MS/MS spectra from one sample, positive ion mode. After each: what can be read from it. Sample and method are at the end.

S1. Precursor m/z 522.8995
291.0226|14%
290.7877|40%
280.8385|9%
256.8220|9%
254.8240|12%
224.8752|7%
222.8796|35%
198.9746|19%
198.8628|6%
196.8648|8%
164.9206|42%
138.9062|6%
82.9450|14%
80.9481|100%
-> Reads as inorganic or metal-containing ion. Confidence 0.80. tR 38 s.

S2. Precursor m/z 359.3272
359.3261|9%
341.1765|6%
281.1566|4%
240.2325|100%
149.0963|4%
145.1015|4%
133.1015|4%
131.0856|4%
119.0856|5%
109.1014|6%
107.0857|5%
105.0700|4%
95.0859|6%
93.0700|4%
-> Tentatively CCCCCCCCCCCC(=O)NCCC[N+](C)(C)CC(O)CO or a related isomer (C20H43N2O3, [M]+). Class: Fatty Acyls. Confidence 0.51. tR 464 s.
Structure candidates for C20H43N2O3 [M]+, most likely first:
CCCCCCCCCCCC(=O)NCCC[N+](C)(C)CC(O)CO (0.51)
none of these (0.49)
Annotated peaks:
93.0700: C7H9+
95.0859: C7H11+
105.0700: C8H9+
107.0857: C8H11+
109.1014: C8H13+
119.0856: C9H11+
149.0963: C10H13O+
240.2325: C15H30NO+
359.3261: C20H43N2O3+ (precursor)

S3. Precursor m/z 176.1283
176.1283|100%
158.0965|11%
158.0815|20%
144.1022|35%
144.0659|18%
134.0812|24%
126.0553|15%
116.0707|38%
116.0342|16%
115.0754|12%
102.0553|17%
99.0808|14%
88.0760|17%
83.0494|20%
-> Ion C8H18NO3+, likely [M+H]+ of C8H17NO3; structure open. Confidence 0.86. tR 67 s.
Annotated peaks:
83.0494: C5H7O+ (C3H11NO2 lost)
88.0760: C4H10NO+ (C4H8O2 lost)
99.0808: C6H11O+ (C2H7NO2 lost)
102.0553: C4H8NO2+ (C4H10O lost)
115.0754: C6H11O2+ (C2H7NO lost)
116.0707: C5H10NO2+ (C3H8O lost)
134.0812: C5H12NO3+ (C3H6 lost)
144.1022: C7H14NO2+ (CH4O lost)
176.1283: C8H18NO3+ (precursor)

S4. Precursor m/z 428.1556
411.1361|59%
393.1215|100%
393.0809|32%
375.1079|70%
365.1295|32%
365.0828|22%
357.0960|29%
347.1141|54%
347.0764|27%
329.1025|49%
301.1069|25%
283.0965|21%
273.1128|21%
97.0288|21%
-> Ion C19H26NO10+, likely [M+NH4]+ of C19H22O10; structure open. Confidence 0.95. tR 44 s.
Annotated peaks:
97.0288: C5H5O2+
273.1128: C16H17O4+
283.0965: C17H15O4+
301.1069: C17H17O5+
329.1025: C18H17O6+ (CH9NO4 lost)
347.0764: C17H15O8+ (C2H11NO2 lost)
375.1079: C19H19O8+ (2 H2O + NH3 lost)

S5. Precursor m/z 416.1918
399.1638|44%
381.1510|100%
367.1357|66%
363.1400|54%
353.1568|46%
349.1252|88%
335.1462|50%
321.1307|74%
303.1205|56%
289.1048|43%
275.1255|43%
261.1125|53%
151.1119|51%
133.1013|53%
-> Ion formula C19H30NO9+; adduct and structure open. Another ion of the same compound would help confirm this. tR 378 s.

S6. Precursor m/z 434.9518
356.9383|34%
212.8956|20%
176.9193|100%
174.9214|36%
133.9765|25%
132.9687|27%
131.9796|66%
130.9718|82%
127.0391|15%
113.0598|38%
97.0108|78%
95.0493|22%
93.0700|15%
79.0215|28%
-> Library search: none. Formula: undetermined. By mass alone: 127.0391 C6H7O3+, 113.0598 C6H9O2+, 95.0493 C6H7O+, 93.0700 C7H9+. tR 377 s.

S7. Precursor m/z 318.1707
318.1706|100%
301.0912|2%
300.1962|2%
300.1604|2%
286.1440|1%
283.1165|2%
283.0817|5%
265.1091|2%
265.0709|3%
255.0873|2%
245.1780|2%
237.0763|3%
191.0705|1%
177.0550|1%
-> Tentative composition C18H24NO4+. The call may need more than this one scan. Confidence 0.67. tR 44 s.
Annotated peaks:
177.0550: C10H9O3+
191.0705: C11H11O3+
245.1780: C16H23NO+•
286.1440: C17H20NO3+ (CH4O lost)
300.1604: C18H22NO3+ (H2O lost)
318.1706: C18H24NO4+ (precursor)

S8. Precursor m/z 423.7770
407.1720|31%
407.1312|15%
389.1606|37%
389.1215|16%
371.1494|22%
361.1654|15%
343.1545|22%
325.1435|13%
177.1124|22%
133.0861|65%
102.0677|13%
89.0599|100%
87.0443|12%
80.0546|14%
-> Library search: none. Formula: undetermined. By mass alone: 89.0599 C4H9O2+, 87.0443 C4H7O2+. tR 303 s.

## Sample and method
Source given for the study: Ocean Environmental Samples
Acquired on: Q Exactive
Run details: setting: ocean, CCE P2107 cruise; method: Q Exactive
Project: 220420 CCEP2107JA EnvMetabOrbi
